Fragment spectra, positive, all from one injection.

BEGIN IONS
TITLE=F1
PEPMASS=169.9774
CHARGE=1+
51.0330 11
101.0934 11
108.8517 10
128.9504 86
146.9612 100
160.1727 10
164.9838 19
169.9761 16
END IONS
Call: Likely inorganic or metal-containing ion. A better scan would help confirm this. (p = 0.78). Observed at 4.7 min.

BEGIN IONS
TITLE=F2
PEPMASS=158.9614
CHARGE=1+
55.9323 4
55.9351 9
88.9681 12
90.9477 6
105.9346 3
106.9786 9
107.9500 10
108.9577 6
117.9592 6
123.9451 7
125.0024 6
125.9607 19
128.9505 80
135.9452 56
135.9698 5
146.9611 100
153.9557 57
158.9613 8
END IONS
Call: Likely inorganic or metal-containing ion. (p = 0.80). Observed at 4.9 min.

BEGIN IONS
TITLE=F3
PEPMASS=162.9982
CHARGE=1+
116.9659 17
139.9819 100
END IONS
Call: Likely inorganic or metal-containing ion. (p = 0.65). Observed at 4.9 min.

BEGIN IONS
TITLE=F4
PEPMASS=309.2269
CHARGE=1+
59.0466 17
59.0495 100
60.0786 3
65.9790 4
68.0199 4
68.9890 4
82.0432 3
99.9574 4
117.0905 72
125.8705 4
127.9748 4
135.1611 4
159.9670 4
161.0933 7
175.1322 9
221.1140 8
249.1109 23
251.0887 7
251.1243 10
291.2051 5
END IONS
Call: C15H33O6+; most likely C15H32O6 as [M+H]+. No structure assigned. A better scan would help confirm this. (p = 0.88). Observed at 5.0 min.
Ranked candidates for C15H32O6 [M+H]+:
  PPG (5), CC(O)COC(C)COC(C)COC(C)COC(C)CO: 0.30
  CC(O)COC(C)COCC(C)OCC(C)OCC(C)O: 0.19
  something else: 0.51
Peak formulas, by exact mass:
  59.0495 = C3H7O+
  117.0905 = C6H13O2+ loss of C9H20O4
  175.1322 = C9H19O3+ loss of C6H14O3

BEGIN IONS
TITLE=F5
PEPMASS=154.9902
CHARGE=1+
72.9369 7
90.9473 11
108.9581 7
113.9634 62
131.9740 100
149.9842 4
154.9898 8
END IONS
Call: Likely inorganic or metal-containing ion. (p = 0.80). Observed at 5.1 min.

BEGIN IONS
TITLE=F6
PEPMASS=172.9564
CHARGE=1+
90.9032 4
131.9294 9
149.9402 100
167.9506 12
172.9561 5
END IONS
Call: Likely inorganic or metal-containing ion. (p = 0.80). Observed at 5.3 min.

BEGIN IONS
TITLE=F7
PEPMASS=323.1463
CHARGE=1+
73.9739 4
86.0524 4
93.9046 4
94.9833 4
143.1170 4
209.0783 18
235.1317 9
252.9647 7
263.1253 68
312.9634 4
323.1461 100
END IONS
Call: Best ion formula, uncertain: C15H24NaO6+. (p = 0.82). Observed at 5.6 min.
Peak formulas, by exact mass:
  209.0783 = C9H14NaO4+ loss of C6H10O2
  235.1317 = C14H19O3+ loss of CH5NaO3
  263.1253 = C13H20NaO4+ loss of C2H4O2
  323.1461 = precursor

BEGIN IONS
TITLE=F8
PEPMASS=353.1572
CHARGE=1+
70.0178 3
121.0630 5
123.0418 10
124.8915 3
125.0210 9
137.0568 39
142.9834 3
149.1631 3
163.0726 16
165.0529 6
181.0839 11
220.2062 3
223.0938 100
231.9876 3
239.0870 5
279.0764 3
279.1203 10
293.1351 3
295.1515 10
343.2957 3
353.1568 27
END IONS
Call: C16H26NaO7+; most likely C16H26O7 as [M+Na]+. No structure assigned. (p = 0.78). Observed at 5.7 min.
Peak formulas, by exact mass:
  121.0630 = C6H10NaO+
  123.0418 = C5H8NaO2+
  125.0210 = C4H6NaO3+
  137.0568 = C6H10NaO2+
  163.0726 = C8H12NaO2+ loss of C8H14O5
  181.0839 = C8H14NaO3+ loss of C8H12O4
  223.0938 = C10H16NaO4+ loss of C6H10O3
  279.1203 = C13H20NaO5+ loss of C3H6O2
  295.1515 = C14H24NaO5+ loss of C2H2O2
  353.1568 = precursor

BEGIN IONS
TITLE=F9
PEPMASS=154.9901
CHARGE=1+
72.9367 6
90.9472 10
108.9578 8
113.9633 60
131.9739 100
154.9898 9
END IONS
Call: Likely inorganic or metal-containing ion. (p = 0.80). Observed at 5.8 min.

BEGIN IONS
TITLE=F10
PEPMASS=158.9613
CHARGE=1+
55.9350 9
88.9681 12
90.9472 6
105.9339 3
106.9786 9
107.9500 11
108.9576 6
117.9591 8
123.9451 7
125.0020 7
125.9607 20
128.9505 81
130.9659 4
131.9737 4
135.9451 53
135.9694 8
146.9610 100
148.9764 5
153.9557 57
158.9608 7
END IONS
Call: Likely inorganic or metal-containing ion. (p = 0.80). Observed at 5.9 min.

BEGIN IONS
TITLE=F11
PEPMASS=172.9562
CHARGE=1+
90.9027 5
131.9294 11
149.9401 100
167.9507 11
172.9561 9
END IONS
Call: Likely inorganic or metal-containing ion. (p = 0.80). Observed at 6.2 min.

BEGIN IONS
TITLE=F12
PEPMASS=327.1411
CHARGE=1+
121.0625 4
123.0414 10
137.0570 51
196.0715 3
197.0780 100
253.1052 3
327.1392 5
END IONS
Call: C14H24NaO7+; most likely C14H24O7 as [M+Na]+. No structure assigned. (p = 0.81). Observed at 6.4 min.
Peak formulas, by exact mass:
  123.0414 = C5H8NaO2+
  137.0570 = C6H10NaO2+ loss of C8H14O5
  197.0780 = C8H14NaO4+ loss of C6H10O3
  327.1392 = precursor

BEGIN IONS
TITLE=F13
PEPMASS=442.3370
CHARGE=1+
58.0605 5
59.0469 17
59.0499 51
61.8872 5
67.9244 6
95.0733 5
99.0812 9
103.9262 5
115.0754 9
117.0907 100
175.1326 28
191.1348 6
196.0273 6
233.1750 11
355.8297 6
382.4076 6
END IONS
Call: Likely PPG (7), CC(O)COC(C)COC(C)COC(C)COC(C)COC(C)COC(C)CO (C21H44O8, [M+NH4]+). Likely class: Organooxygen compounds. A better scan would help confirm this. (p = 0.81). Observed at 6.5 min.
Ranked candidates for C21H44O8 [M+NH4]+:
  PPG (7), CC(O)COC(C)COC(C)COC(C)COC(C)COC(C)COC(C)CO: 0.81
  something else: 0.19
Peak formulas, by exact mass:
  59.0499 = C3H7O+
  99.0812 = C6H11O+
  115.0754 = C6H11O2+
  117.0907 = C6H13O2+
  175.1326 = C9H19O3+
  233.1750 = C12H25O4+

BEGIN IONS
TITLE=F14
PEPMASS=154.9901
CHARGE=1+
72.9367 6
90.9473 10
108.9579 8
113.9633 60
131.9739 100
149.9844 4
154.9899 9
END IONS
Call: Likely inorganic or metal-containing ion. (p = 0.80). Observed at 6.5 min.

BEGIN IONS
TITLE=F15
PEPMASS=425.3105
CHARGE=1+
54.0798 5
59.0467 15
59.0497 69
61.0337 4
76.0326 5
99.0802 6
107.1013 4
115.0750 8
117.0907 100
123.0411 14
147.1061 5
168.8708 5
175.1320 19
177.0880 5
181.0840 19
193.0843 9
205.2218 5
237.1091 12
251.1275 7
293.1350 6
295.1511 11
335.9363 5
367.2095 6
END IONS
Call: [M+H]+ of C21H44O8: PPG (7), CC(O)COC(C)COC(C)COC(C)COC(C)COC(C)COC(C)CO. Likely class: Organooxygen compounds. A better scan would help confirm this. (p = 0.92). Observed at 6.5 min.
Ranked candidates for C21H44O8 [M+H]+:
  PPG (7), CC(O)COC(C)COC(C)COC(C)COC(C)COC(C)COC(C)CO: 0.92
  something else: 0.08
Peak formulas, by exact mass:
  59.0497 = C3H7O+
  99.0802 = C6H11O+
  115.0750 = C6H11O2+
  117.0907 = C6H13O2+
  175.1320 = C9H19O3+

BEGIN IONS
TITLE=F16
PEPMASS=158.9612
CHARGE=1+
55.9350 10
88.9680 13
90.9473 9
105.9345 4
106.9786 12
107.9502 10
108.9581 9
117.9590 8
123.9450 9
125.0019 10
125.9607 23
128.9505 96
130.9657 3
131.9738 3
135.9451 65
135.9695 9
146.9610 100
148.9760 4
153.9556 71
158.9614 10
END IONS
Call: Likely inorganic or metal-containing ion. (p = 0.80). Observed at 6.6 min.

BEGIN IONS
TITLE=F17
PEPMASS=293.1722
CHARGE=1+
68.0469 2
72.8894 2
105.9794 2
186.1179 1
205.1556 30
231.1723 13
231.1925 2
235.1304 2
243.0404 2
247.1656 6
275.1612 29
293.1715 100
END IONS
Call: C15H26NaO4+; most likely C15H26O4 as [M+Na]+. No structure assigned. (p = 0.84). Observed at 6.8 min.
Peak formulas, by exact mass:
  205.1556 = C12H22NaO+ loss of C3H4O3
  231.1723 = C14H24NaO+ loss of CH2O3
  235.1304 = C12H20NaO3+ loss of C3H6O
  247.1656 = C14H24NaO2+ loss of CH2O2
  275.1612 = C15H24NaO3+ loss of H2O
  293.1715 = precursor

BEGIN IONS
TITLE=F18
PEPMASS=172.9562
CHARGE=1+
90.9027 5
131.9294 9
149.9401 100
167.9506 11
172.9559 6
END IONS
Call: Likely inorganic or metal-containing ion. (p = 0.80). Observed at 6.9 min.

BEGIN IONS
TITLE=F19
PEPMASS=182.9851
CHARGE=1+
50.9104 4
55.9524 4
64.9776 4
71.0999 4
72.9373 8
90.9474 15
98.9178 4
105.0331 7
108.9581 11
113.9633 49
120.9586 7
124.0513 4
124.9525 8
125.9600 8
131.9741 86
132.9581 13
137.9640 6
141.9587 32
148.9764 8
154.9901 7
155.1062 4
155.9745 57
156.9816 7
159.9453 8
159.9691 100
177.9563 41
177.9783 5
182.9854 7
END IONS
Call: Likely inorganic or metal-containing ion. (p = 0.80). Observed at 7.0 min.

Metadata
MS platform: LTQ Orbitrap Elite
Study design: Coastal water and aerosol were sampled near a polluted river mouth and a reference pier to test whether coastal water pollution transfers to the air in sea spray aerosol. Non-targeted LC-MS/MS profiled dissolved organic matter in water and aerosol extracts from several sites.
Sample: method: LC-MS/MS positive mode, LTQ Orbitrap Elite; run type: blank
Title: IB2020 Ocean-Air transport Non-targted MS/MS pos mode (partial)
